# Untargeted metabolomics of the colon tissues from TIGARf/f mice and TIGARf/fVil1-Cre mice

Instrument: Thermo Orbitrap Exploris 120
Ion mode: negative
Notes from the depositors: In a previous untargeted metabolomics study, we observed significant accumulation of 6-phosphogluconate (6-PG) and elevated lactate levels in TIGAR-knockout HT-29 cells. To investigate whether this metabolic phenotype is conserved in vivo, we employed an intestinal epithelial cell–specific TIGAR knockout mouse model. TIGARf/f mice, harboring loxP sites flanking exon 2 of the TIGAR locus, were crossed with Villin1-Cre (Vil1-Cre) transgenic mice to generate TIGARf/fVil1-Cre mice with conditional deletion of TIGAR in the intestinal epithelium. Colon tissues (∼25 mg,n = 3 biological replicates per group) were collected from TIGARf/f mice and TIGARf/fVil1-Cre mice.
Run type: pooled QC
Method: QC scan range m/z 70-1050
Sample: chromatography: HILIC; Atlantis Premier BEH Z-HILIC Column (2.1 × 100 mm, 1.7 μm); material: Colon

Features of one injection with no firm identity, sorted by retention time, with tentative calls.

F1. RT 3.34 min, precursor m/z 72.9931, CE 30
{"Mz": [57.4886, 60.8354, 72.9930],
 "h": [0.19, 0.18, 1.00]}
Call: The ion is C2HO3-. Another ion of the same compound would help confirm this. The spectrum may be mixed.

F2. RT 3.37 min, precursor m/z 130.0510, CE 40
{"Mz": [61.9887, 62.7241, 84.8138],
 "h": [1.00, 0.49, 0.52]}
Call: The ion is C5H8NO3-. This scan alone may not settle the call.

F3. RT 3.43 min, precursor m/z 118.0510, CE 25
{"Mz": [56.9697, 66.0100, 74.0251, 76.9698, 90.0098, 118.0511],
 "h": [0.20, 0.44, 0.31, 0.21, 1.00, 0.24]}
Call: The ion is C4H8NO3-. This scan alone may not settle the call. The spectrum may be mixed.

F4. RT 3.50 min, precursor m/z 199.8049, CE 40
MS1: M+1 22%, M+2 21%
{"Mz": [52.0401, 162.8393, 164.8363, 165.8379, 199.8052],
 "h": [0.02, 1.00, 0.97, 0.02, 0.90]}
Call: Likely inorganic or metal-containing ion. (p = 0.65)

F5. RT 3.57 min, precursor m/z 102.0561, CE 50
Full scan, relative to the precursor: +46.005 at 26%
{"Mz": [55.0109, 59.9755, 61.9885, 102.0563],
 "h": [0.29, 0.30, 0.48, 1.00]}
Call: Tentative composition C4H8NO2-. Much of the strong signal is not assigned to this ion.

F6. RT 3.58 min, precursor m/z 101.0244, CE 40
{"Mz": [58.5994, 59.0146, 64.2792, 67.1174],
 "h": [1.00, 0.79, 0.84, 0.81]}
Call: Tentative composition C4H5O3-. Another ion of the same compound would help confirm this. The spectrum may be mixed.

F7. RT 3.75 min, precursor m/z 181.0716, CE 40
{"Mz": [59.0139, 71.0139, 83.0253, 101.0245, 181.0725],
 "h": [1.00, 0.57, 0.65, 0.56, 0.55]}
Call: [M-H]- of C6H14O6; a weak lead is Mannitol, OCC(O)C(O)C(O)C(O)CO or something close to it. Class: Organooxygen compounds. (p = 0.64).
Fragment ions: 59.0139 C2H3O2- (loss of C4H10O4); 71.0139 C3H3O2- (loss of C3H10O4); 101.0245 C4H5O3- (loss of C2H8O3); 181.0725 C6H13O6- (precursor)
Chance of each structure for C6H14O6 [M-H]-: Mannitol, OCC(O)C(O)C(O)C(O)CO (49%); 3-(hydroxymethyl)pentane-1,2,3,4,5-pentol, OCC(O)C(O)(CO)C(O)CO (6%); 4-(hydroxymethoxy)pentane-1,2,3,5-tetrol, OCOC(CO)C(O)C(O)CO (3%); none of these (42%)

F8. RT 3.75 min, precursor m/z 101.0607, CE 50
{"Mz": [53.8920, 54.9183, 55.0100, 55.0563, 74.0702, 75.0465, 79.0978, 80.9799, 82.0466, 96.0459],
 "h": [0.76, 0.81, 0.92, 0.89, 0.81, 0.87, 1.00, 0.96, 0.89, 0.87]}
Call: The ion is C5H9O2-. This scan alone may not settle the call. Much of the strong signal is not assigned to this ion.

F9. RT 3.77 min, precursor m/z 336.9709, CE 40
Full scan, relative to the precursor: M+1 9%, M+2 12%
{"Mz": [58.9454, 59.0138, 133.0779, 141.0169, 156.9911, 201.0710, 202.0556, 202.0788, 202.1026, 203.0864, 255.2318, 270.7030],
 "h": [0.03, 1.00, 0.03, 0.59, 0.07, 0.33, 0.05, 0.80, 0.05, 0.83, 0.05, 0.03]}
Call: Probably not a sample metabolite as such: salt cluster ion, C8H12O8NaK2-. (p = 0.80)

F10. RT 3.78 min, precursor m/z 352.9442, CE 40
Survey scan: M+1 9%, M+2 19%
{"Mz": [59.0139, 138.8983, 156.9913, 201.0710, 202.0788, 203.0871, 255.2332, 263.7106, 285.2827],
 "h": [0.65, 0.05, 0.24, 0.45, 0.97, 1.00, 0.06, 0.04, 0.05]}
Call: Probably not a sample metabolite as such: salt cluster ion, C6H12O10PK2-. (p = 0.93)

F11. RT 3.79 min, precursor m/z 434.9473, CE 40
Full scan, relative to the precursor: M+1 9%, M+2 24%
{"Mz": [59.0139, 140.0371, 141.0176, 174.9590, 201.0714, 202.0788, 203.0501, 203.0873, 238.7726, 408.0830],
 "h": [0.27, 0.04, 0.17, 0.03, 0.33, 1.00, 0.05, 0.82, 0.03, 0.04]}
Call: Probably not a sample metabolite as such: salt cluster ion, C8H15O12PNaK2-. (p = 0.79)

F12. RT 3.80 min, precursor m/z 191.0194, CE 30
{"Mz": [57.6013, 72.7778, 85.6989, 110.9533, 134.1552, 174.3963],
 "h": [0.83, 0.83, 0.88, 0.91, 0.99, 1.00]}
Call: Tentative composition C6H7O7-. Another ion of the same compound would help confirm this. Much of the strong signal is not assigned to this ion.

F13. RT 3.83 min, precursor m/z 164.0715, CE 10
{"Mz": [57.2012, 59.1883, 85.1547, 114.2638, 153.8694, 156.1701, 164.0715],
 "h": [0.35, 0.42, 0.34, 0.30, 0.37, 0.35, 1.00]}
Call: Tentative composition C9H10NO2-. This scan alone may not settle the call. Much of the strong signal is not assigned to this ion.

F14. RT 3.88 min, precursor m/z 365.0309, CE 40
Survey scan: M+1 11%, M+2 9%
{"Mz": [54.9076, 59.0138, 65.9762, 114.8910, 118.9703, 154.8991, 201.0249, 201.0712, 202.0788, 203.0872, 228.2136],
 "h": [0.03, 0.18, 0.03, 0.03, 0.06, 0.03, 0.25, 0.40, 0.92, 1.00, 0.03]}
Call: Low-mass fragments fit 59.0138 C2H3O2-. Formula candidates: C20H13O3S2-, score 0.13.

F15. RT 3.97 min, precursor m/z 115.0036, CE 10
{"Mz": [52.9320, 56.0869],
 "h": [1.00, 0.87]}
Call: The ion is C4H3O4-. Another ion of the same compound would help confirm this.

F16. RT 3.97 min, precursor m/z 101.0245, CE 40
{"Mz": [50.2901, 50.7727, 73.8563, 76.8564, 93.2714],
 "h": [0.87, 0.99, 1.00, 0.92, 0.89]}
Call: The ion is C4H5O3-. This scan alone may not settle the call. The spectrum may be mixed.
